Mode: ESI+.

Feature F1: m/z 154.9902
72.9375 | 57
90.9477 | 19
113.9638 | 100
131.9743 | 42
Likely inorganic or metal-containing ion. Elutes at 2.7 min.

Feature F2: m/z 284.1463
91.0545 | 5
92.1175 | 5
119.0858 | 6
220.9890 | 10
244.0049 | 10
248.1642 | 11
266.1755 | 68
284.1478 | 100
Peaks explained: 119.0858 C9H11+, 91.0545 C7H7+. Tentative composition C18H22NS+. Elutes at 2.7 min.

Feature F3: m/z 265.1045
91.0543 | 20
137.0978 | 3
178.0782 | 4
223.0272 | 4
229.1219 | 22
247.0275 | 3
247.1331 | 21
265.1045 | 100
Tentative composition C12H18NaO5+. This ion alone may not settle the call. Elutes at 2.7 min.

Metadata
Sample origin: Rattus norvegicus
MS platform: Q Exactive
Preparation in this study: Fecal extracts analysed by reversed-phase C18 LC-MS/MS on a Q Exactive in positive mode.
Material: feces
Treatment: control diet
Setting: chronic disruption of rhythms
Dataset: ONR Primary - Rat - fecal
Repository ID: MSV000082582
